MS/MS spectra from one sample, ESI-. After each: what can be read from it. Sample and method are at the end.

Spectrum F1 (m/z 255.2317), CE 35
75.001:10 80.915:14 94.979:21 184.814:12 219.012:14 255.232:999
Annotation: Ion formula probably C16H31O2-. Observed at 376 s.

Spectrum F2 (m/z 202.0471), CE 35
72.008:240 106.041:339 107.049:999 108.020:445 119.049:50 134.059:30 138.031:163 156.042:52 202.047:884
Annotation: The ion is C9H9NNaO3-. Another ion of the same compound would help confirm this. Confidence 0.98. Observed at 357 s.
Annotated peaks: 202.047 precursor; 156.042 C8H7NNaO- loss of CH2O2

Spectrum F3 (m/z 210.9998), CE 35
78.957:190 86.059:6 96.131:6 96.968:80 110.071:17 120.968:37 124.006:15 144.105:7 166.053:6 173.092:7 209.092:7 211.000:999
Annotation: Ion formula probably C5H8O7P-. The call may need more than this one scan. Observed at 386 s.

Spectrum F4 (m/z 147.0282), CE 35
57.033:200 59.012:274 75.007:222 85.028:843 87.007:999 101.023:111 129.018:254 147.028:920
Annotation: The ion is C5H7O5-. Some main peaks are unassigned, so the spectrum may be mixed. Observed at 370 s.

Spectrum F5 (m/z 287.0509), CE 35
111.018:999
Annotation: Ion formula probably C10H11N2O8-. Observed at 385 s.

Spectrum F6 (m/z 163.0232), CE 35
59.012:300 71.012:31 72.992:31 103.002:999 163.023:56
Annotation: The ion is C5H7O6-. Some main peaks are unassigned, so the spectrum may be mixed. Observed at 370 s.

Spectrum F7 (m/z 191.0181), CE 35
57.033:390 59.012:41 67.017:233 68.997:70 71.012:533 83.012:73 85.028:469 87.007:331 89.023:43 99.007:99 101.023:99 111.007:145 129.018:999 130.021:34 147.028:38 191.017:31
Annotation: The ion is C6H7O7-. Some main peaks are unassigned, so the spectrum may be mixed. Observed at 360 s.

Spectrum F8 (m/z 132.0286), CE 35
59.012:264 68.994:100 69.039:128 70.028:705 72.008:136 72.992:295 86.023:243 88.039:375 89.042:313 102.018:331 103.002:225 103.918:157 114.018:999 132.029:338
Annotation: Precursor loses H2O to 114.018, CH2O to 102.018, CO2 to 88.039, CH2O2 to 86.023. No confident formula. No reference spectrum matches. Observed at 354 s.

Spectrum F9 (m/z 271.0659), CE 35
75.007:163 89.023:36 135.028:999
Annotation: The ion is C8H15O10-. Another ion of the same compound would help confirm this. Some main peaks are unassigned, so the spectrum may be mixed. Observed at 382 s.

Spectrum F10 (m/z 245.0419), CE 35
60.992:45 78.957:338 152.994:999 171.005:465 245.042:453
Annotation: Ion formula probably C6H14O8P-. The call may need more than this one scan. Some main peaks are unassigned, so the spectrum may be mixed. Observed at 382 s.

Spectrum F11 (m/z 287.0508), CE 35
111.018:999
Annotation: Ion formula probably C10H11N2O8-. Observed at 360 s.

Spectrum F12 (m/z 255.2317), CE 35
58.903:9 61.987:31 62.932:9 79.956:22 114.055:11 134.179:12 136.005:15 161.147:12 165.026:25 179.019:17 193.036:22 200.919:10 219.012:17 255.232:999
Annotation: Ion formula probably C16H31O2-. Observed at 350 s.

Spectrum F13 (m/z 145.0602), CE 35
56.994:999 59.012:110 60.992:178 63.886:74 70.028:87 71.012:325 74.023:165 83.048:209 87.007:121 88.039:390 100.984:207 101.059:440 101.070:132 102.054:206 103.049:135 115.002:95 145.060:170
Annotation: No confident formula. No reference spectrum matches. The spectrum may be mixed. Observed at 357 s.

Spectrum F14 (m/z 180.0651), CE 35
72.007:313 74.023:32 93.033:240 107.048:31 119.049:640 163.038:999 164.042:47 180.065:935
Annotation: The ion is C9H10NO3-. This scan alone may not settle the call. Observed at 351 s.

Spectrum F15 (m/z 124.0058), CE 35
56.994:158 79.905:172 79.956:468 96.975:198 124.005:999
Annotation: Likely inorganic or metal-containing ion. Confidence 0.65. The spectrum may be mixed. Observed at 361 s.

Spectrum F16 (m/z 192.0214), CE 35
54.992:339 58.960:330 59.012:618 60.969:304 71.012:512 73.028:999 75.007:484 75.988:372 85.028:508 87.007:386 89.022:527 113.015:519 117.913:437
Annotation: Ion formula probably C6H7O7-. The selected precursor is its M+1 isotope peak. Observed at 364 s.

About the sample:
Sample origin: Mus musculus
Acquired on: Thermo Q Exactive Orbitrap
Preparation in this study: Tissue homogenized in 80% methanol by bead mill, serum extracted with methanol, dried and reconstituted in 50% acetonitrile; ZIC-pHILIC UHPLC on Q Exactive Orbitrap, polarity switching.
Run details: genotype: wild type dam; health: normal pregnancy (euglycemic); treatment: 13C-glucose infusion of dam for 3 hours; material: fetal brain; time: embryonic day 12
Dataset: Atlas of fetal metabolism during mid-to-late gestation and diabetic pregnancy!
